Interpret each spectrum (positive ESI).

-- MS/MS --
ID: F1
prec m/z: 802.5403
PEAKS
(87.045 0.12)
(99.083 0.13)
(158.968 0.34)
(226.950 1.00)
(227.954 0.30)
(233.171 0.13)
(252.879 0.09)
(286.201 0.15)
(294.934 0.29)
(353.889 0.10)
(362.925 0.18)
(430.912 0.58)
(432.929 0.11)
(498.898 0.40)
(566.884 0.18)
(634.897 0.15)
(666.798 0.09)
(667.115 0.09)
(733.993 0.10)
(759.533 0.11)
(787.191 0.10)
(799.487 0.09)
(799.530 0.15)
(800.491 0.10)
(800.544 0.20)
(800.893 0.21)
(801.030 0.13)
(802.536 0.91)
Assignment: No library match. No formula scored well. Precursor loses HNCO to 759.533. Small ions: 87.045 C4H7O2+. Elutes at 10.0 min.

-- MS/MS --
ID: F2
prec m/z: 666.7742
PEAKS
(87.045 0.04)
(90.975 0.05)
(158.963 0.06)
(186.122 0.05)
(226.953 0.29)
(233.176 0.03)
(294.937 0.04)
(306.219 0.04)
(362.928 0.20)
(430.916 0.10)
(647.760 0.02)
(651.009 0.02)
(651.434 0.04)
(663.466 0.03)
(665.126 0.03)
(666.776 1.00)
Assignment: Likely inorganic or metal-containing ion. Elutes at 10.0 min.

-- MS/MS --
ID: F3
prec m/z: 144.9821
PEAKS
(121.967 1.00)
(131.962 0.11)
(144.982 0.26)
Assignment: Likely inorganic or metal-containing ion. Elutes at 10.0 min.

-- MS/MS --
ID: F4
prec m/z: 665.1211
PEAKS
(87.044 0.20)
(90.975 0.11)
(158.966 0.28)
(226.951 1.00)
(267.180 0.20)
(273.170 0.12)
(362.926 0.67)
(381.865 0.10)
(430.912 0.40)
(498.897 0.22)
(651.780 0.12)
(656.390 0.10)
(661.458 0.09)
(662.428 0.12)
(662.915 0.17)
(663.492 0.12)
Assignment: Likely inorganic or metal-containing ion. Elutes at 10.0 min.

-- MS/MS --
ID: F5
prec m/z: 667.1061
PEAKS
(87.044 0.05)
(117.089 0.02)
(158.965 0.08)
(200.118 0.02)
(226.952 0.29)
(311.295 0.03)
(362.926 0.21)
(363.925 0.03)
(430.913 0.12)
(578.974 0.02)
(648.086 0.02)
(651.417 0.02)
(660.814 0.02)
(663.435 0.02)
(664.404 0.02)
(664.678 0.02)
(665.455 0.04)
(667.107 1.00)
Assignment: Likely inorganic or metal-containing ion. Elutes at 10.0 min.

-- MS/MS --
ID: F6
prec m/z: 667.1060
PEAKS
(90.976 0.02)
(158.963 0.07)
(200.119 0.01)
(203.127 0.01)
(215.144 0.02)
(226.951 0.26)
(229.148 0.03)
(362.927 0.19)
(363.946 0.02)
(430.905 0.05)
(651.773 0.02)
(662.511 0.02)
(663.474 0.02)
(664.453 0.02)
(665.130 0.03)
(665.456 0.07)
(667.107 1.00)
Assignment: Likely inorganic or metal-containing ion. Elutes at 10.0 min.

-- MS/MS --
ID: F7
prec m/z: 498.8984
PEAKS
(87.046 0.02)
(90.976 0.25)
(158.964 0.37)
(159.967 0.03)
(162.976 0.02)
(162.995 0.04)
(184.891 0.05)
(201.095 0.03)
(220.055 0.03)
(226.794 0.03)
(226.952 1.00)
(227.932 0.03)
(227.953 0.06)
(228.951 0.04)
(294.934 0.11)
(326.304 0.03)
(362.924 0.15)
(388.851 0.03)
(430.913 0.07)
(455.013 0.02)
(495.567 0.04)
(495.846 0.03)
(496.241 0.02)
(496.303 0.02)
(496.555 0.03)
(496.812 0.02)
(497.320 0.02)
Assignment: Likely inorganic or metal-containing ion. Elutes at 10.0 min.

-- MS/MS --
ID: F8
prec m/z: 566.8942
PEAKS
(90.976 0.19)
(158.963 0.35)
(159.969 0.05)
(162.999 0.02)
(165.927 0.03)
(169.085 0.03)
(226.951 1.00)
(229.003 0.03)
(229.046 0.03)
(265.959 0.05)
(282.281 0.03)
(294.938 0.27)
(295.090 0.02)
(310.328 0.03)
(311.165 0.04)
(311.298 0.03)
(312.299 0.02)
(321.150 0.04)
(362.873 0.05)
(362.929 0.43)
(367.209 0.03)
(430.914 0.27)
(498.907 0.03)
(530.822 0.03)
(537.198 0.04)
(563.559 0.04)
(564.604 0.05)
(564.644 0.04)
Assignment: Likely inorganic or metal-containing ion. Elutes at 10.1 min.

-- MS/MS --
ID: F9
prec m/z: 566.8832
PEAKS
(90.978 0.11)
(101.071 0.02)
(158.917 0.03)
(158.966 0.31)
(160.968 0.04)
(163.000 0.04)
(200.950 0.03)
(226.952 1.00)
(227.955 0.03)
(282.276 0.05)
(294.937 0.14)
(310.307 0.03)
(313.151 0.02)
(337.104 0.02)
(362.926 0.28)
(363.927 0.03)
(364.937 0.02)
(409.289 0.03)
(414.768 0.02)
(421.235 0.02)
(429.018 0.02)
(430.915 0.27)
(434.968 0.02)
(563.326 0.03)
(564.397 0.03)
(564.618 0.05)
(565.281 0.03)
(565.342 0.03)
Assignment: Likely inorganic or metal-containing ion. Elutes at 10.1 min.

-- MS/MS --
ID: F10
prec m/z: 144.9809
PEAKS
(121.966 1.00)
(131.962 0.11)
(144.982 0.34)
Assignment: Likely inorganic or metal-containing ion. Elutes at 10.1 min.

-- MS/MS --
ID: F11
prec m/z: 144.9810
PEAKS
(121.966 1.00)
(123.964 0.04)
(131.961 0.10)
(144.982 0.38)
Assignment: Likely inorganic or metal-containing ion. Elutes at 10.1 min.

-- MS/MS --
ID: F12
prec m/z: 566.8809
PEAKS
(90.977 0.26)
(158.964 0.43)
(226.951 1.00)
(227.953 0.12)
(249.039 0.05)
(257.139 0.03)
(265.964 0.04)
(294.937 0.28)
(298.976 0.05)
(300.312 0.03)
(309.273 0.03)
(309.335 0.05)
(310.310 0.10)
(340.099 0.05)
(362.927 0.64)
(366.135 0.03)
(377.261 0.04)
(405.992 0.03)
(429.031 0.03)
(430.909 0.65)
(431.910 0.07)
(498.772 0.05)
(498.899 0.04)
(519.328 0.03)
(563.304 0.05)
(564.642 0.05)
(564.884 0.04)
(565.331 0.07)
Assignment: Likely inorganic or metal-containing ion. Elutes at 10.2 min.

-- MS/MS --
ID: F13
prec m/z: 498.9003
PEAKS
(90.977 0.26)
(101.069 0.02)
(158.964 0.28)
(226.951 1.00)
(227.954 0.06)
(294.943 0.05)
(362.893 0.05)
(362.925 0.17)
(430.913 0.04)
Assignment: Likely inorganic or metal-containing ion. Elutes at 10.2 min.

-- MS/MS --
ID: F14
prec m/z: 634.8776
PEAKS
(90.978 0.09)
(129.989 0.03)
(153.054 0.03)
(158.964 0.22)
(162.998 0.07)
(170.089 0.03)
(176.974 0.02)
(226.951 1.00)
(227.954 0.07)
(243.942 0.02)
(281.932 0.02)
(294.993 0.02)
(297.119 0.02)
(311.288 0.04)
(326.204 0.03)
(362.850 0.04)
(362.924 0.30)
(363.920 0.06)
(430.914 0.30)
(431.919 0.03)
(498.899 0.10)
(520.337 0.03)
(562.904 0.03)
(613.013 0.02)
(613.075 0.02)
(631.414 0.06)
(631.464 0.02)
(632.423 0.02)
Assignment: Likely inorganic or metal-containing ion. Elutes at 10.2 min.

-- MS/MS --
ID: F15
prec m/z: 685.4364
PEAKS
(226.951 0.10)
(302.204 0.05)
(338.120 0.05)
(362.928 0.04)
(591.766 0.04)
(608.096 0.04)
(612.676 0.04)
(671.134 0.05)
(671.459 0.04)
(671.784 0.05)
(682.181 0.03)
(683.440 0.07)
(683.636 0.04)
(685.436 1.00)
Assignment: Tentative composition C42H63NaO4P+. Another ion of the same compound would help confirm this. Elutes at 10.2 min.

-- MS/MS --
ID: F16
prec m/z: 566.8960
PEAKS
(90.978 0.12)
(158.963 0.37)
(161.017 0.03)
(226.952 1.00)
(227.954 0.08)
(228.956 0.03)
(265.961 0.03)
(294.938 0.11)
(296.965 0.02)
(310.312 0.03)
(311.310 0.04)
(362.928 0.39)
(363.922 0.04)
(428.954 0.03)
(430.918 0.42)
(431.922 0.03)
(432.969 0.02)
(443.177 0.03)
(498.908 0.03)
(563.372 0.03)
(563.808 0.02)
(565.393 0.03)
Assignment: Likely inorganic or metal-containing ion. Elutes at 10.2 min.

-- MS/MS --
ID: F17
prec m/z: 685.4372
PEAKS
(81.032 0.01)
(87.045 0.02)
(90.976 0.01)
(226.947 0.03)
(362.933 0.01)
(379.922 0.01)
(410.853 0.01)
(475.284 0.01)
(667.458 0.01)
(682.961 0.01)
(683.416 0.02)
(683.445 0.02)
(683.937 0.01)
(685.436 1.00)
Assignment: Composition C42H63NaO4P+; not identified further. Another ion of the same compound would help confirm this. Elutes at 10.2 min.

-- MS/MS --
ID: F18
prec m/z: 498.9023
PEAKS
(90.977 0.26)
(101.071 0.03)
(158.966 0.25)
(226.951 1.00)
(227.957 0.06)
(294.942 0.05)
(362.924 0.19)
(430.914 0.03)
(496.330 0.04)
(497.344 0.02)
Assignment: Likely inorganic or metal-containing ion. Elutes at 10.3 min.

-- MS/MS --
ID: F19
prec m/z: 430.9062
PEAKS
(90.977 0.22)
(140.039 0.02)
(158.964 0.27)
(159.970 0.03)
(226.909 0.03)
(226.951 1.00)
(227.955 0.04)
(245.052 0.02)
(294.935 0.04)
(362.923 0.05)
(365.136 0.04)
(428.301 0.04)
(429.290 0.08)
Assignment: Likely inorganic or metal-containing ion. Elutes at 10.3 min.

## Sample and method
Instrument: maXis
Study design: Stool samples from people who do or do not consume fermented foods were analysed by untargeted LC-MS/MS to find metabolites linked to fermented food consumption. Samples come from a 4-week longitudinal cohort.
Run type: pooled QC
Data set: Danone fermentation study
Tags: fecal, fermentation, fermented foods
MassIVE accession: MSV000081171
